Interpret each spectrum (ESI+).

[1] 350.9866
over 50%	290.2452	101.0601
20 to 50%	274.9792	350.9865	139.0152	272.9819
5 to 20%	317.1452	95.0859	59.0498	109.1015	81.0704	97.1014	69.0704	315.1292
Fragments with one fitting formula: 109.1015 C8H13+, 101.0601 C5H9O2+, 97.1014 C7H13+, 95.0859 C7H11+, 81.0704 C6H9+, 69.0704 C5H9+, 59.0498 C3H7O+. No formula scored well. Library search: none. RT 44.4 min.

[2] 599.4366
over 50%	59.0499 [C3H7O+]
20 to 50%	101.0602 [C5H9O2+]
5 to 20%	117.0913 [C6H13O2+]	89.0602 [C4H9O2+]	57.0341 [C3H5O+]
up to 5%	90.9772
[M+H]+ of C30H62O11; a weak lead is CC(O)COC(C)COC(C)COC(C)COC(C)COCC(C)OCC(C)OCC(C)OCC(C)OCC(C)O or something close to it. (p = 0.52). RT 44.0 min.
Candidates for C30H62O11 [M+H]+, with the chance of each: 30% PPG (10), CC(O)COC(C)COC(C)COC(C)COC(C)COC(C)COC(C)COC(C)COC(C)COC(C)CO | 13% CC(O)COC(C)COC(C)COC(C)COC(C)COCC(C)OCC(C)OCC(C)OCC(C)OCC(C)O | 57% not listed

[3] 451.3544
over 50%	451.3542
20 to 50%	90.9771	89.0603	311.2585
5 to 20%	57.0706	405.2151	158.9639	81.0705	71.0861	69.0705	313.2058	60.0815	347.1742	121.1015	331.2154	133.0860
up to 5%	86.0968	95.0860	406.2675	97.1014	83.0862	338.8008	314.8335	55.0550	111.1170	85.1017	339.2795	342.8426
Fragments with one fitting formula: 133.0860 C6H13O3+, 121.1015 C9H13+, 111.1170 C8H15+, 97.1014 C7H13+, 95.0860 C7H11+, 89.0603 C4H9O2+, 86.0968 C5H12N+, 85.1017 C6H13+, 83.0862 C6H11+, 81.0705 C6H9+, 71.0861 C5H11+, 69.0705 C5H9+, 57.0706 C4H9+. Possible markers: 89.0603 (polyethylene glycol unit). No formula scored well. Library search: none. RT 44.1 min.

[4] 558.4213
over 50%	59.0499 [C3H7O+]
20 to 50%	117.0913 [C6H13O2+]
5 to 20%	57.0342 [C3H5O+]
up to 5%	57.0706 [C4H9+]	115.0758 [C6H11O2+]	362.7847
[M+NH4]+ of C27H56O10; best candidate, uncertain: PPG (9), CC(O)COC(C)COC(C)COC(C)COC(C)COC(C)COC(C)COC(C)COC(C)CO. (p = 0.57). RT 44.1 min.
Candidates for C27H56O10 [M+NH4]+, with the chance of each: 57% PPG (9), CC(O)COC(C)COC(C)COC(C)COC(C)COC(C)COC(C)COC(C)COC(C)CO | 43% not listed

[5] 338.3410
over 50%	300.8684	83.0860 [C6H11+]	270.8761	97.1016 [C7H13+]	135.1170 [C10H15+]	57.0707 [C4H9+]	95.0858 [C7H11+]	69.0705 [C5H9+]	71.0861 [C5H11+]	60.0816 [C3H10N+]	111.1170 [C8H15+]	256.8787
20 to 50%	338.3394 [C22H44NO+ precursor]	81.0703 [C6H9+]	101.0599	109.1012 [C8H13+]	59.0499 [C3H7O+]	149.1326 [C11H17+ (loss of C11H27NO)]	321.3142	107.0855 [C8H11+]	282.8578	217.0833	85.1016 [C6H13+]	303.3044	121.1013 [C9H13+]	55.0548 [C4H7+]	298.8579	306.2399
Composition C22H44NO+; not identified further. May be an in-source fragment. (p = 0.99). RT 44.5 min.

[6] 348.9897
over 50%	272.9818	348.9900 [C9H18Cl3NaO4P+ precursor]
20 to 50%	95.0859 [C7H11+]	81.0704 [C6H9+]	139.0153	109.1017 [C8H13+]	83.0859 [C6H11+]
5 to 20%	57.0705 [C4H9+]	97.1015 [C7H13+]	196.9743	69.0705 [C5H9+]	67.0548 [C5H7+]	210.8735	347.1729	272.8734	123.1171 [C9H15+]	345.1555	340.7983	135.1170	107.0856 [C8H11+]	215.0228	274.8716	71.0860 [C5H11+]
up to 5%	55.0549 [C4H7+]	121.1012 [C9H13+]	163.1479	278.7973	294.8629
Ion C9H18Cl3NaO4P+, likely [M+Na]+ of C9H18Cl3O4P; structure open. (p = 0.78). RT 44.4 min.

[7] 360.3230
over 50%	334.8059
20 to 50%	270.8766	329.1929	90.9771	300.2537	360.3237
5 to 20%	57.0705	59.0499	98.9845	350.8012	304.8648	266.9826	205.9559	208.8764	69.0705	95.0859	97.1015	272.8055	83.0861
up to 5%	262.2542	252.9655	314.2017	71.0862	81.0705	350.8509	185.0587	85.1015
Ion formula probably C22H43NNaO+. This ion alone may not settle the call. RT 44.0 min.

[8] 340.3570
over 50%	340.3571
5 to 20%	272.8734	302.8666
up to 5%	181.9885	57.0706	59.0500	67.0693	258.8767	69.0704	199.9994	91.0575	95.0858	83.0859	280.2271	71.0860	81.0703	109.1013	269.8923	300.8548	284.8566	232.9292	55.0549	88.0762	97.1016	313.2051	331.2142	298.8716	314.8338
Ion C22H46NO+, likely [M+H]+ of C22H45NO; structure open. RT 44.2 min.

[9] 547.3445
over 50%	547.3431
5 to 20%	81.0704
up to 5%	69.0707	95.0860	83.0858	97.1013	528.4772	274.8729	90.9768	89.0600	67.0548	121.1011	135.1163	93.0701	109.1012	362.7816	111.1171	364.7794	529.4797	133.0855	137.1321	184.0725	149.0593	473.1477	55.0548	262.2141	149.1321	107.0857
Fragments with one fitting formula: 121.1011 C9H13+, 111.1171 C8H15+, 109.1012 C8H13+, 107.0857 C8H11+, 97.1013 C7H13+, 95.0860 C7H11+, 93.0701 C7H9+, 89.0600 C4H9O2+, 83.0858 C6H11+, 81.0704 C6H9+, 67.0548 C5H7+, 55.0548 C4H7+. Possible markers: 89.0600 (polyethylene glycol unit). No formula scored well. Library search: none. RT 44.4 min.

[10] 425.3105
over 50%	59.0499 [C3H7O+]
5 to 20%	117.0912 [C6H13O2+]	101.0600 [C5H9O2+]	71.0861 [C5H11+]	57.0342 [C3H5O+]	57.0706 [C4H9+]	365.1930	85.1016 [C6H13+]	411.2580	86.0970
up to 5%	155.0700 [C8H11O3+]	81.0705 [C6H9+]
[M+H]+ of C21H44O8; probably PPG (7), CC(O)COC(C)COC(C)COC(C)COC(C)COC(C)COC(C)CO or a near isomer. (p = 0.84). RT 44.4 min.
Candidates for C21H44O8 [M+H]+, with the chance of each: 22% PPG (7), CC(O)COC(C)COC(C)COC(C)COC(C)COC(C)COC(C)CO | 5% CC(O)COCC(C)OCC(C)OCC(C)OCC(C)OCC(C)OCC(C)O | 73% not listed

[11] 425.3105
over 50%	59.0499 [C3H7O+]
20 to 50%	117.0912 [C6H13O2+]
5 to 20%	101.0601 [C5H9O2+]	71.0862 [C5H11+]	365.1935	411.2572	57.0343 [C3H5O+]	85.1015 [C6H13+]	57.0706 [C4H9+]	86.0969	81.0704 [C6H9+]
up to 5%	155.0702 [C8H11O3+]	69.0705 [C5H9+]
[M+H]+ of C21H44O8; probably PPG (7), CC(O)COC(C)COC(C)COC(C)COC(C)COC(C)COC(C)CO or a near isomer. (p = 0.90). RT 44.0 min.
Candidates for C21H44O8 [M+H]+, with the chance of each: 47% PPG (7), CC(O)COC(C)COC(C)COC(C)COC(C)COC(C)COC(C)CO | 53% not listed

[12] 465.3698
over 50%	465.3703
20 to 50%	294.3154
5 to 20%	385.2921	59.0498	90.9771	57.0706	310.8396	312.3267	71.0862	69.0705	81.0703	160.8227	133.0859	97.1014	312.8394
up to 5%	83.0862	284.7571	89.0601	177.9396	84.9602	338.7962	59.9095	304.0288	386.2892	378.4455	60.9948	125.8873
Fragments with one fitting formula: 133.0859 C6H13O3+, 97.1014 C7H13+, 89.0601 C4H9O2+, 83.0862 C6H11+, 81.0703 C6H9+, 71.0862 C5H11+, 69.0705 C5H9+, 59.0498 C3H7O+. Possible markers: 133.0859 (polyethylene glycol unit). No formula scored well. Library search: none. RT 44.0 min.

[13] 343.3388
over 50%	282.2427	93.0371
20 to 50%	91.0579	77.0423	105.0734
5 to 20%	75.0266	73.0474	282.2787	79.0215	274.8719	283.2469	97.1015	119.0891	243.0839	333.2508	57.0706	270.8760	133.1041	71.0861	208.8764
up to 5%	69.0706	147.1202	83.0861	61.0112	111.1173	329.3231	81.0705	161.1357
Fragments with one fitting formula: 97.1015 C7H13+, 71.0861 C5H11+, 57.0706 C4H9+. No formula scored well. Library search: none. RT 44.0 min.

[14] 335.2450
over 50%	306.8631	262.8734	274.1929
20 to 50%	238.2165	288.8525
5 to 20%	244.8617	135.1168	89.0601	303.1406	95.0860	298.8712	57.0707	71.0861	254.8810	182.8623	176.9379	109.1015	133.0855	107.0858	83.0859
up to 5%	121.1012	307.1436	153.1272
Fragments with one fitting formula: 135.1168 C10H15+, 109.1015 C8H13+, 107.0858 C8H11+, 95.0860 C7H11+, 89.0601 C4H9O2+, 83.0859 C6H11+, 71.0861 C5H11+. No formula scored well. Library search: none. RT 44.3 min.

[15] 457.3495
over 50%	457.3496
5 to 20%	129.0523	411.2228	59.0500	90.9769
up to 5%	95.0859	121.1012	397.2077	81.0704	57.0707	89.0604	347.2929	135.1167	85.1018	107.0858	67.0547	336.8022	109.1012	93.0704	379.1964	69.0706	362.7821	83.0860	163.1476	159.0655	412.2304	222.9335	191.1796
Fragments with one fitting formula: 159.0655 C7H11O4+, 135.1167 C10H15+, 121.1012 C9H13+, 109.1012 C8H13+, 107.0858 C8H11+, 95.0859 C7H11+, 93.0704 C7H9+, 89.0604 C4H9O2+, 85.1018 C6H13+, 83.0860 C6H11+, 81.0704 C6H9+, 69.0706 C5H9+, 67.0547 C5H7+. No formula scored well. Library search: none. RT 44.3 min.

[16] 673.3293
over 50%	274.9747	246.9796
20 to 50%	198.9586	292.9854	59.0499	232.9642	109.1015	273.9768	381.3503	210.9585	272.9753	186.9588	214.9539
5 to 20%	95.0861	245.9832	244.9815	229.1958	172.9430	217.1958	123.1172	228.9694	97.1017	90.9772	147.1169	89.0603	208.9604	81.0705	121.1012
Fragments with one fitting formula: 147.1169 C11H15+, 123.1172 C9H15+, 121.1012 C9H13+, 109.1015 C8H13+, 97.1017 C7H13+, 95.0861 C7H11+, 89.0603 C4H9O2+, 81.0705 C6H9+. No formula scored well. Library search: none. RT 44.4 min.

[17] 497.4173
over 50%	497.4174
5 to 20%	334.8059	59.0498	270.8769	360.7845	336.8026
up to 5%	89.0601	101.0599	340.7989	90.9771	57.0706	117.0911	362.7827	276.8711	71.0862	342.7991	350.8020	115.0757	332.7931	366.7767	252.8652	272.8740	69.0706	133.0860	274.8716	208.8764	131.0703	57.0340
Ion formula probably C28H58NaO5+. This ion alone may not settle the call. RT 44.4 min.

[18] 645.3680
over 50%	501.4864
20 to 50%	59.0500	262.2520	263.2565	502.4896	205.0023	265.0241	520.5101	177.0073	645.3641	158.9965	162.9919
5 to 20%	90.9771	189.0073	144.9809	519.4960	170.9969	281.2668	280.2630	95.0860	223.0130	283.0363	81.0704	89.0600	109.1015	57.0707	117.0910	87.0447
Fragments with one fitting formula: 117.0910 C6H13O2+, 109.1015 C8H13+, 95.0860 C7H11+, 89.0600 C4H9O2+, 87.0447 C4H7O2+, 81.0704 C6H9+. No formula scored well. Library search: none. RT 44.0 min.

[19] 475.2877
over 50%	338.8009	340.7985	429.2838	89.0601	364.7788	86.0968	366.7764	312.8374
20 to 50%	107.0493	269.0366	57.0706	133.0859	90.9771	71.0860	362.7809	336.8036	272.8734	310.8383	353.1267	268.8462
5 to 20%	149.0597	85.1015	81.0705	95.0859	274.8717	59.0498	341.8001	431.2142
Precursor loses CH2O2 to 429.2838. Fragments with one fitting formula: 133.0859 C6H13O3+, 107.0493 C7H7O+, 95.0859 C7H11+, 89.0601 C4H9O2+, 86.0968 C5H12N+, 85.1015 C6H13+, 81.0705 C6H9+, 71.0860 C5H11+, 59.0498 C3H7O+. Possible markers: 133.0859 (polyethylene glycol unit), 89.0601 (polyethylene glycol unit), 86.0968 (leucine or isoleucine immonium). No formula scored well. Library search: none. RT 44.5 min.

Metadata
Sample origin: Bathymodiolus brooksi
Mass spectrometer: Q Exactive
Preparation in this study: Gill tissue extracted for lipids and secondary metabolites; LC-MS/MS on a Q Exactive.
Sample: material: gill tissue
Dataset: Bathymodiolus comp
